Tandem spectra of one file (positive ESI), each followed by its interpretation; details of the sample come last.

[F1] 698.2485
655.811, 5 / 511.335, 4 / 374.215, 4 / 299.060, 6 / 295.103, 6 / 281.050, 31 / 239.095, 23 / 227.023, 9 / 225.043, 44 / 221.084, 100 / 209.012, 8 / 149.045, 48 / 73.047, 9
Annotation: Likely siloxane background ion. RT = 14.0 min

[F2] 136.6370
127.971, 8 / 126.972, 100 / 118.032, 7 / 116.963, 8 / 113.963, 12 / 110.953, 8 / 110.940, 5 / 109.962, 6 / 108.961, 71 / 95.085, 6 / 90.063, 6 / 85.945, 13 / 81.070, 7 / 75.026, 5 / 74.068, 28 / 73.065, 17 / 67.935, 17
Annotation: Likely inorganic or metal-containing ion. RT = 14.4 min

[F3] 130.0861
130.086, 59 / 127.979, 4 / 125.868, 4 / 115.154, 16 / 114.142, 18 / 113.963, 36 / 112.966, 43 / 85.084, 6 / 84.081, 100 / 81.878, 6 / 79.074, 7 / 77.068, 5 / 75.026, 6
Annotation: Composition C6H12NO2+; not identified further. A better scan would help confirm this. RT = 14.2 min

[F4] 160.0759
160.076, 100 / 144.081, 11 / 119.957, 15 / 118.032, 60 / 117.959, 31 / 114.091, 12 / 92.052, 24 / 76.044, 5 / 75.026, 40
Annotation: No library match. Formula: undetermined. By mass alone: 144.081 C10H10N+. RT = 14.2 min

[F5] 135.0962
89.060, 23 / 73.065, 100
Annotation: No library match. Formula: undetermined. RT = 13.9 min

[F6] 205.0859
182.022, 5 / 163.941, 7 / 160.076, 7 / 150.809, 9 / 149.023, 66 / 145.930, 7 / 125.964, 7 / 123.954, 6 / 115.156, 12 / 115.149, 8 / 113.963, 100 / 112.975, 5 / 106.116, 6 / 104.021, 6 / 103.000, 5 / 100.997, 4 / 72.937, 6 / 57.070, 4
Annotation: Composition C12H13O3+; not identified further. A better scan would help confirm this. Much of the strong signal is not assigned to this ion. RT = 14.5 min

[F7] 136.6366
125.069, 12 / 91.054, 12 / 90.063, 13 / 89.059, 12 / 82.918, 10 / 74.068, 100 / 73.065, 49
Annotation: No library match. Formula: undetermined. RT = 13.8 min

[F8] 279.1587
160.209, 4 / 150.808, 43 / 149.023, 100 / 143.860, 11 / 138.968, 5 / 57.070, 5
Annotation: C16H23O4+; most likely C16H22O4 as [M+H]+. No structure assigned. Likely class: Benzene and substituted derivatives. RT = 13.9 min.
Peak formulas, by exact mass: m/z 57.070 C4H9+; m/z 149.023 C8H5O3+
Ranked candidates for C16H22O4 [M+H]+: Dibutyl phthalate, CCCCOC(=O)c1ccccc1C(=O)OCCCC 0.30; Diisobutyl phthalate, CC(C)COC(=O)c1ccccc1C(=O)OCC(C)C 0.06; MEHP, CCCCC(CC)COC(=O)c1ccccc1C(=O)O 0.03; Octyl hydrogen phthalate, CCCCCCCCOC(=O)c1ccccc1C(=O)O 0.03; none of these 0.58

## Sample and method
Listed for the study as a whole: Aspergillaceae sp., Meruliaceae sp.
Mass spectrometer: Q Exactive Plus
Sample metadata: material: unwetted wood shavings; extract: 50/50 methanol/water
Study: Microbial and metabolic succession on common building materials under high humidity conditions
